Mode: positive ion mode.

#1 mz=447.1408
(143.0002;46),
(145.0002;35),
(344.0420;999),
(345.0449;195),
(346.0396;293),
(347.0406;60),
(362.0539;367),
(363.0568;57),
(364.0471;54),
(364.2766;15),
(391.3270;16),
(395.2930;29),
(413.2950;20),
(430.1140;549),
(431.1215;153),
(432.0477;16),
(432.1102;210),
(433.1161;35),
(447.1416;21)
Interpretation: Precursor loses NH3 to 430.1140. Candidate ion formulas, none certain: C21H23N2O9+, score 0.09. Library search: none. Retention time: 339 s.

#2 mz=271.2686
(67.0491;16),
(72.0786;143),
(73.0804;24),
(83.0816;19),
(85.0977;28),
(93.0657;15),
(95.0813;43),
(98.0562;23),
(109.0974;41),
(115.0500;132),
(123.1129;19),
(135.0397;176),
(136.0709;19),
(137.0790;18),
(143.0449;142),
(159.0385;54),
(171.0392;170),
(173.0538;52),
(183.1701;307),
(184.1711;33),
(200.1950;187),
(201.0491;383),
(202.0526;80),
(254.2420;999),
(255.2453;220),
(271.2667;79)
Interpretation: Precursor loses NH3 to 254.2420. Formula: undetermined. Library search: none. Retention time: 303 s.

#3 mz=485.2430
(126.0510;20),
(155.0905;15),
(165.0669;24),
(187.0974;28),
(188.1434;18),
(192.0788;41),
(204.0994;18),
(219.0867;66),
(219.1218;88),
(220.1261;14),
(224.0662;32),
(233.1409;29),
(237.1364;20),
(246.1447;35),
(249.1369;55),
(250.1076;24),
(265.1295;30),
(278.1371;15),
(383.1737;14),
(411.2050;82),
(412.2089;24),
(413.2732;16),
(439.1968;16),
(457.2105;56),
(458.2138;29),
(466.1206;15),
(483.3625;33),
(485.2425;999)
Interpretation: Precursor loses C2H4 to 457.2105, C2H6O to 439.1968. Formula: undetermined. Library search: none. Retention time: 284 s.

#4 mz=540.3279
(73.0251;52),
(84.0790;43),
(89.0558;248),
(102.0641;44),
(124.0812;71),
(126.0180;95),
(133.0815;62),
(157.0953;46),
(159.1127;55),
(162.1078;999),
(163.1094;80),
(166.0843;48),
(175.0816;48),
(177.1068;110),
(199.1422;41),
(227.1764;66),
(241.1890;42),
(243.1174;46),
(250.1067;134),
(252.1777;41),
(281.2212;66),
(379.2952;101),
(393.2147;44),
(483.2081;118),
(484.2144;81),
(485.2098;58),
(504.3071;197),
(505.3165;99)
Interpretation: Best ion formula, uncertain: C29H50NO6S+. Another ion of the same compound would help confirm this. Retention time: 302 s.

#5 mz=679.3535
(100.0716;55),
(127.0460;57),
(131.0817;20),
(133.0812;22),
(171.0902;48) <C11H11N2+>,
(197.0871;63) <C4H13N4O5+>,
(214.1138;139),
(252.1671;41),
(361.1852;149),
(362.1866;40),
(378.2114;51),
(447.2672;49),
(448.2517;999),
(449.2549;298),
(450.2581;52),
(465.2770;634),
(466.2800;252),
(467.2828;28),
(491.2574;31),
(509.2673;683),
(510.2716;225),
(511.2747;56),
(536.2735;14),
(548.2936;14),
(606.2638;28),
(607.2667;19),
(635.3641;20),
(679.3502;30) <precursor>
Interpretation: Tentatively CC(C)c1nc(CN(C)C(=O)NC(CCN2CCOCC2)C(=O)NC(CCC(Cc2ccccc2)NC(=O)O)Cc2ccccc2)cs1 or a related isomer (C36H50N6O5S, [M+H]+). Class: Carboxylic acids and derivatives. (p = 0.52). Retention time: 312 s.
Possible structures for C36H50N6O5S [M+H]+ (probability): CC(C)c1nc(CN(C)C(=O)NC(CCN2CCOCC2)C(=O)NC(CCC(Cc2ccccc2)NC(=O)O)Cc2ccccc2)cs1, p=0.39; none of these, p=0.61

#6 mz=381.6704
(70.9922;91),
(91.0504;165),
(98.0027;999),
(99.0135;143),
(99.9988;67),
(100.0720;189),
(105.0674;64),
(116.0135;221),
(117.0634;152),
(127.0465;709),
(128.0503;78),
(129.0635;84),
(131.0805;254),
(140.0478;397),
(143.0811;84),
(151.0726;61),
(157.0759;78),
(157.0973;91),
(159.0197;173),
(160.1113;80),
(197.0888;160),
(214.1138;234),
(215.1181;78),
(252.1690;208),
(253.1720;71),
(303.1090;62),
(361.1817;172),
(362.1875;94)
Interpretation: Small ions: 160.1113 C11H14N+, 117.0634 C4H9N2O2+. Formula: undetermined. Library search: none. Retention time: 301 s.

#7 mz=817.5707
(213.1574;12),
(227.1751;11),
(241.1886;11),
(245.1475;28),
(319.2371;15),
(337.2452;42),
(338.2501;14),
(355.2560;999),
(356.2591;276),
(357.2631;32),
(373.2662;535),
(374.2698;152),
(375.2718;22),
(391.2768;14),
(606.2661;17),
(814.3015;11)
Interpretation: Best ion formula, uncertain: C48H81O10+. This scan alone may not settle the call. Much of the strong signal is not assigned to this ion. Retention time: 310 s.

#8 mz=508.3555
(145.0978;139),
(147.1116;61),
(157.0954;73),
(159.1129;130),
(161.1282;71),
(171.1127;79),
(173.1273;71),
(185.1266;54),
(199.1431;94),
(200.1231;98),
(201.1577;50),
(213.1593;110),
(215.1738;58),
(227.1733;139),
(239.1740;56),
(241.1898;130),
(253.1901;242) <C19H25+>,
(254.1915;85),
(255.2060;99) <C19H27+>,
(267.2080;54) <C20H27+>,
(269.1836;67),
(281.2203;79),
(379.2916;445),
(380.2958;157),
(454.3232;999),
(455.3264;333),
(456.3278;59),
(472.3333;109) <C29H46NO4+ loss of 2 H2O>
Interpretation: Best ion formula, uncertain: C29H50NO6+. This scan alone may not settle the call. (p = 0.62). Retention time: 330 s.

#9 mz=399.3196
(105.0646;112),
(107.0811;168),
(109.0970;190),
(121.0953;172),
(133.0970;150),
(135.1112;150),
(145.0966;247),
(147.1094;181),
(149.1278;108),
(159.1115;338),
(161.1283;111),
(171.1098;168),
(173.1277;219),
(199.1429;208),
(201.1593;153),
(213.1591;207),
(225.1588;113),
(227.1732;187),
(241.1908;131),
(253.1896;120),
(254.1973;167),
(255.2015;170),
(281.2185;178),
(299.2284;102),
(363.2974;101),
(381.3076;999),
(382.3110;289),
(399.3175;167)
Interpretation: Best ion formula, uncertain: C27H43O2+. This scan alone may not settle the call. Much of the strong signal is not assigned to this ion. Retention time: 318 s.

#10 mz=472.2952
(160.0716;33) <C8H11NNaO+>,
(246.1415;226),
(247.1479;97) <C19H19+>,
(397.2669;112) <C24H38NaO3+ loss of C2H5NO2>,
(398.2727;39),
(454.2794;111),
(456.2823;31),
(472.2960;999) <precursor>
Interpretation: Best ion formula, uncertain: C26H43NNaO5+. This scan alone may not settle the call. (p = 0.82). Retention time: 321 s.
Possible structures for C26H43NO5 [M+Na]+ (probability): glycodeoxycholic acid, CC(CCC(=O)NCC(=O)O)C1CCC2C3CCC4CC(O)CCC4(C)C3CC(O)C12C, p=0.24; Glycohyodeoxycholic acid, CC(CCC(=O)NCC(=O)O)C1CCC2C3CC(O)C4CC(O)CCC4(C)C3CCC12C, p=0.03; none of these, p=0.73

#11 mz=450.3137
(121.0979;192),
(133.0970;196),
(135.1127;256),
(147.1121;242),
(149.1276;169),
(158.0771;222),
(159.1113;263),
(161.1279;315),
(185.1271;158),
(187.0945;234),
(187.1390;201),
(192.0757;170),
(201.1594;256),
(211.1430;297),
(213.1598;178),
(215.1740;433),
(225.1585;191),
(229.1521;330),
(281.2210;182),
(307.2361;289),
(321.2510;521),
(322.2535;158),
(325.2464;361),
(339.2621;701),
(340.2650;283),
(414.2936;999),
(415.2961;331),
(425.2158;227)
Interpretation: Ion formula C26H44NO5+; adduct and structure open. This scan alone may not settle the call. Much of the strong signal is not assigned to this ion. Retention time: 321 s.

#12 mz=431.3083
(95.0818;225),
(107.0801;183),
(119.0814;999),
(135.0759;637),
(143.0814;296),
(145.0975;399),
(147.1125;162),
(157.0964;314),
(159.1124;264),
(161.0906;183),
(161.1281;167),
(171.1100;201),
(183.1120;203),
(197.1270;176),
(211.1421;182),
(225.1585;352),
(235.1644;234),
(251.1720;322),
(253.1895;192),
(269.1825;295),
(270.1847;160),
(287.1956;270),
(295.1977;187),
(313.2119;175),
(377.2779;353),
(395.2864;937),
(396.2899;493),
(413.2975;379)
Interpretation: Best ion formula, uncertain: C27H43O4+. This scan alone may not settle the call. Much of the strong signal is not assigned to this ion. Retention time: 340 s.

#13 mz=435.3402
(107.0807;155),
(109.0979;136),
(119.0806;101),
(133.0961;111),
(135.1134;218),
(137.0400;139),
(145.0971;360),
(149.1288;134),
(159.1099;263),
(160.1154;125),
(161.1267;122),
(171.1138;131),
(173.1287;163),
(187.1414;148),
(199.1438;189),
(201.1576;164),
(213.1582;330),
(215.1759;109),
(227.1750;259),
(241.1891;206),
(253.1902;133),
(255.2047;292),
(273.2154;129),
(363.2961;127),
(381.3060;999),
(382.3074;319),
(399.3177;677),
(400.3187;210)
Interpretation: C27H47O4+; most likely C27H46O4 as [M+H]+. No structure assigned. Much of the strong signal is not assigned to this ion. Retention time: 318 s.

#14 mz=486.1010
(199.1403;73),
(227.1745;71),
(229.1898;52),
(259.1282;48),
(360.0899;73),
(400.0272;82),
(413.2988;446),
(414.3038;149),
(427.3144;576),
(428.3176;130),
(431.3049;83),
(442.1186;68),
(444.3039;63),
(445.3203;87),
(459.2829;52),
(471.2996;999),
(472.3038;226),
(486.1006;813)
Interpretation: Best ion formula, uncertain: C23H23ClFNNaO6+. Another ion of the same compound would help confirm this. Much of the strong signal is not assigned to this ion. Retention time: 324 s.

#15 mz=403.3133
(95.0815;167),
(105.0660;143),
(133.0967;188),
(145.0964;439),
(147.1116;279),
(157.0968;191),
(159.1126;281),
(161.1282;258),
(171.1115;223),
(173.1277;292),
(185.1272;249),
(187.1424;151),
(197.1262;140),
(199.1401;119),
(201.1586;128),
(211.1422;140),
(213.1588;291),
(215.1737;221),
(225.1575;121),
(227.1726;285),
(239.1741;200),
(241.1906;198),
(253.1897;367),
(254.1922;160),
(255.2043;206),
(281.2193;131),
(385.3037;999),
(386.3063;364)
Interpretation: Precursor loses H2O to 385.3037. Candidate ion formulas, none certain: C21H43N2O5+, score 0.73. Top candidate: [M+H]+ of C21H42N2O5. Under C21H43N2O5+: fragment formulas: 385.3037 C21H41N2O4+, 255.2043 C14H27N2O2+, 227.1726 C12H23N2O2+, 215.1737 C11H23N2O2+, 213.1588 C11H21N2O2+, 211.1422 C11H19N2O2+, 201.1586 C10H21N2O2+, 197.1262 C10H17N2O2+, 187.1424 C9H19N2O2+, 185.1272 C9H17N2O2+, 173.1277 C8H17N2O2+, 171.1115 C8H15N2O2+, 161.1282 C7H17N2O2+, 159.1126 C7H15N2O2+, 157.0968 C7H13N2O2+, 147.1116 C6H15N2O2+, 145.0964 C6H13N2O2+, 133.0967 C5H13N2O2+, 105.0660 C3H9N2O2+. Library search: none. Retention time: 304 s.

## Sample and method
Organism or sample type: Homo sapiens
Instrument: maXis
Preparation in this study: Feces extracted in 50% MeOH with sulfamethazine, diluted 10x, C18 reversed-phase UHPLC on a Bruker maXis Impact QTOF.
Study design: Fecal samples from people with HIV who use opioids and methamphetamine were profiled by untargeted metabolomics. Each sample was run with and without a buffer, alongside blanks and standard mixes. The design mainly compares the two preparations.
Method: C18 RP-UHPLC, Bruker maXis Impact
Treatment: no buffer
Clinical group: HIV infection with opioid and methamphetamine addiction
Extract: 50% methanol
Material: feces
Study: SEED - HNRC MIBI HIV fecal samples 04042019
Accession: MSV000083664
